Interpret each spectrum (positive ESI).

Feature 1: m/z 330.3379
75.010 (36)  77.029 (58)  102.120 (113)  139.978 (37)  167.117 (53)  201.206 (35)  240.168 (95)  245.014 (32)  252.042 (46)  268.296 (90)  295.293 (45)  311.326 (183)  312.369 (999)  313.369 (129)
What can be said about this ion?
Ion formula probably C20H44NO2+. Much of the strong signal is not assigned to this ion. tR 23.9 min.

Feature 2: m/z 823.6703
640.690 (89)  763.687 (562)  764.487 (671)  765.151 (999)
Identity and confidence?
Composition C46H93N2NaO6P+; not identified further. This scan alone may not settle the call. Much of the strong signal is not assigned to this ion. tR 24.0 min.

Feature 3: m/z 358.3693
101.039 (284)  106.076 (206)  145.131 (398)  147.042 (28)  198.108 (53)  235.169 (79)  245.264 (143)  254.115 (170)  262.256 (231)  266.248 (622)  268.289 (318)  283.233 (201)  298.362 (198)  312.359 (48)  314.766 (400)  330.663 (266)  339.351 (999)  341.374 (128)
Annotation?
Composition C22H48NO2+; not identified further. Much of the strong signal is not assigned to this ion. tR 24.0 min.

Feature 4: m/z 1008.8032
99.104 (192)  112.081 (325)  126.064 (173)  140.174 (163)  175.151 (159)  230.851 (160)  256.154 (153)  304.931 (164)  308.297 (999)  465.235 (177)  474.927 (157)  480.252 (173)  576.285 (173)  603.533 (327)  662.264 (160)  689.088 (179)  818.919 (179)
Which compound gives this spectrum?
Ion formula probably C59H111NO9P+. tR 24.0 min.

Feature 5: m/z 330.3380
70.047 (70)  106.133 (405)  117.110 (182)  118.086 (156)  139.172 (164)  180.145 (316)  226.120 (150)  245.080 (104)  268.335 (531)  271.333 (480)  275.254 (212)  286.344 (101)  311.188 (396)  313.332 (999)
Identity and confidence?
Ion formula probably C20H44NO2+. Much of the strong signal is not assigned to this ion. tR 24.0 min.

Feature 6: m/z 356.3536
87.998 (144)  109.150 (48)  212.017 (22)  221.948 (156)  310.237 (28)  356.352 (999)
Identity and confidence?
Composition C22H46NO2+; not identified further. tR 24.1 min.

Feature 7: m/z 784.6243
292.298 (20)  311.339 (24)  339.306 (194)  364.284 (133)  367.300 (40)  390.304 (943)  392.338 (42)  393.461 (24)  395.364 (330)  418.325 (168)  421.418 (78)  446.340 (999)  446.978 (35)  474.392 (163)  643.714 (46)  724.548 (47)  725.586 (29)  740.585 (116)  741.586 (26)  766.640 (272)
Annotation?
Ion formula probably C45H87NO7P+. This scan alone may not settle the call. tR 24.1 min.

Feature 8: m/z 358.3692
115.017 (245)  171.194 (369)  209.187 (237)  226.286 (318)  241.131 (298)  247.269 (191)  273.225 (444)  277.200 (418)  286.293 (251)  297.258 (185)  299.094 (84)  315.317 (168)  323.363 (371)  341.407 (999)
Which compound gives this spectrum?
Ion formula probably C22H48NO2+. tR 24.1 min.

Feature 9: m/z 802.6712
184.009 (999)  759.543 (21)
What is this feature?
Ion formula probably C46H93NO7P+. This scan alone may not settle the call. tR 24.1 min.

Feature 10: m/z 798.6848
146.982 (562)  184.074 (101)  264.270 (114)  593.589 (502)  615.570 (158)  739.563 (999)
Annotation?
Ion formula probably C47H92NO8+. This scan alone may not settle the call. tR 24.1 min.

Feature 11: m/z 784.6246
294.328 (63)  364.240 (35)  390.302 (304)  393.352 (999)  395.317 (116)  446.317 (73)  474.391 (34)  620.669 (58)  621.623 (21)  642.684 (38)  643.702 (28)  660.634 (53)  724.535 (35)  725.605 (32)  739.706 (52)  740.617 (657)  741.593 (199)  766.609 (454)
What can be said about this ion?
Ion formula probably C45H87NO7P+. This scan alone may not settle the call. Confidence 0.73. tR 24.2 min.
Peaks:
- 660.634 = C43H82NO3+
- 395.317 = C24H43O4+
- 393.352 = C29H45+
- 390.302 = C24H40NO3+

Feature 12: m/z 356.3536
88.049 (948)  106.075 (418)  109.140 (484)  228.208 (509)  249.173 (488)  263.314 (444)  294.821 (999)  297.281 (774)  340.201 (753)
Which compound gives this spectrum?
Ion formula probably C22H46NO2+. Much of the strong signal is not assigned to this ion. tR 24.3 min.

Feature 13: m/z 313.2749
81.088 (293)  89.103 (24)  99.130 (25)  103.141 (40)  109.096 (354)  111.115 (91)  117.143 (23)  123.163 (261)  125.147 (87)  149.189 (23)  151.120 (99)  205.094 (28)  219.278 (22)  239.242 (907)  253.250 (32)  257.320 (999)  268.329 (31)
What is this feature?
Composition C19H37O3+; not identified further. This scan alone may not settle the call. Much of the strong signal is not assigned to this ion. tR 24.3 min.

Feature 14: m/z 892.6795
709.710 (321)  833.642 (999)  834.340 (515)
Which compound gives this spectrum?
Likely formula C50H96NO8P ([M+Na]+, ion C50H96NNaO8P+). Likely class: Glycerophospholipids. This scan alone may not settle the call. Confidence 0.91. tR 24.3 min.
Peaks:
- 833.642 = C48H91NaO7P+ (C2H5NO lost)
- 709.710 = C46H93O4+

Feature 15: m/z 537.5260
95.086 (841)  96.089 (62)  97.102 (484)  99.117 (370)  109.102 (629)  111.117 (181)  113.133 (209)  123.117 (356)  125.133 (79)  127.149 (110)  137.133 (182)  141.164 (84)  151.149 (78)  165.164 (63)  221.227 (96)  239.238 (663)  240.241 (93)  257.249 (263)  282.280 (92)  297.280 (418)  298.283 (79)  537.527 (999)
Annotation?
Candidate ion formulas, none certain: C35H69O3+ 0.78. If right, neutral C35H68O3, [M+H]+. If C35H69O3+: fragment formulas: 297.280 C19H37O2+, 257.249 C16H33O2+, 239.238 C16H31O+, 221.227 C16H29+, 165.164 C12H21+, 151.149 C11H19+, 141.164 C10H21+, 137.133 C10H17+, 127.149 C9H19+, 125.133 C9H17+, 123.117 C9H15+, 113.133 C8H17+, 111.117 C8H15+, 109.102 C8H13+, 99.117 C7H15+, 97.102 C7H13+, 95.086 C7H11+. tR 24.3 min.

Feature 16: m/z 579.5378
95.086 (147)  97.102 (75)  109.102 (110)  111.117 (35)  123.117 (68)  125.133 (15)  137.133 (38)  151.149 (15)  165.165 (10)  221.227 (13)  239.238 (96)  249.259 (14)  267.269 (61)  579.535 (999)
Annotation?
Ion formula probably C37H71O4+. tR 24.3 min.
Peaks:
- 579.535 = C37H71O4+ (precursor)
- 267.269 = C18H35O+
- 249.259 = C18H33+
- 239.238 = C16H31O+
- 221.227 = C16H29+
- 165.165 = C12H21+
- 151.149 = C11H19+
- 137.133 = C10H17+
- 125.133 = C9H17+
- 123.117 = C9H15+
- 111.117 = C8H15+
- 109.102 = C8H13+
- 97.102 = C7H13+
- 95.086 = C7H11+

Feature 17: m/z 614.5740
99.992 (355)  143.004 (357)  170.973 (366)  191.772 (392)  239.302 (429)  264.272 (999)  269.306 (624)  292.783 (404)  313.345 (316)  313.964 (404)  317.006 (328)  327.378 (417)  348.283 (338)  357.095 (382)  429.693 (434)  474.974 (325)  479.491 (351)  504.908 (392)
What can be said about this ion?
Ion formula probably C37H76NO5+. This scan alone may not settle the call. tR 24.4 min.

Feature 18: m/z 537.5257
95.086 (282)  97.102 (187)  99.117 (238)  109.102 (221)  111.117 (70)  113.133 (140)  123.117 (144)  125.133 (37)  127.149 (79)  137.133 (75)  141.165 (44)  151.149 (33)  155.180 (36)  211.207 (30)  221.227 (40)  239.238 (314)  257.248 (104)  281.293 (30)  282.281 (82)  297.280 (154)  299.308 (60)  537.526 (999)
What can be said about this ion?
Candidate ion formulas, none certain: C35H69O3+ 0.82. If right, neutral C35H68O3, [M+H]+. If C35H69O3+: fragments: 297.280 C19H37O2+, 257.248 C16H33O2+, 239.238 C16H31O+, 221.227 C16H29+, 211.207 C14H27O+, 155.180 C11H23+, 151.149 C11H19+, 141.165 C10H21+, 137.133 C10H17+, 127.149 C9H19+, 125.133 C9H17+, 123.117 C9H15+, 113.133 C8H17+, 111.117 C8H15+, 109.102 C8H13+, 99.117 C7H15+, 97.102 C7H13+, 95.086 C7H11+. tR 24.4 min.

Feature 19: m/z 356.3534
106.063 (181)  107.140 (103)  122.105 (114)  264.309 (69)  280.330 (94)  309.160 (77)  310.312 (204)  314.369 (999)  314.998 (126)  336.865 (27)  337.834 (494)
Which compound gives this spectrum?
Likely formula C22H45NO2 ([M+H]+, ion C22H46NO2+). Much of the strong signal is not assigned to this ion. tR 24.5 min.

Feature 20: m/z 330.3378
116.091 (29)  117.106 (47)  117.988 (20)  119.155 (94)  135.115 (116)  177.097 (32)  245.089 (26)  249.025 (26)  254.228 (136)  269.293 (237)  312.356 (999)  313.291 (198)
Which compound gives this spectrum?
Ion formula probably C20H44NO2+. Much of the strong signal is not assigned to this ion. tR 24.5 min.

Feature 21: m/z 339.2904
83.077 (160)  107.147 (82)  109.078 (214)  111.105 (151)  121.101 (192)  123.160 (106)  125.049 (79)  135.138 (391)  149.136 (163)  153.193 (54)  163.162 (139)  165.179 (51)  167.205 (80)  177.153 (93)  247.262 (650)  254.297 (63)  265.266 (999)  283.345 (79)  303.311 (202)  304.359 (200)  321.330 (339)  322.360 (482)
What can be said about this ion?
Ion formula probably C21H39O3+. Much of the strong signal is not assigned to this ion. tR 24.5 min.

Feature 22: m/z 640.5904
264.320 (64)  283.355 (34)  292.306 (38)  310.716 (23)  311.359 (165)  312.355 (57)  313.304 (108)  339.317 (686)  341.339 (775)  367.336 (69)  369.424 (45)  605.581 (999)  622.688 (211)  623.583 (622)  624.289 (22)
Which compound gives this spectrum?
Ion formula probably C39H78NO5+. This scan alone may not settle the call. Much of the strong signal is not assigned to this ion. tR 24.5 min.

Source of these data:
Organism or sample type: Homo sapiens
Acquired on: LTQ Orbitrap Velos
Material: cells
Time: 48 h
Treatment: viral protein S plasmid
Strain: HEK293T
Dataset: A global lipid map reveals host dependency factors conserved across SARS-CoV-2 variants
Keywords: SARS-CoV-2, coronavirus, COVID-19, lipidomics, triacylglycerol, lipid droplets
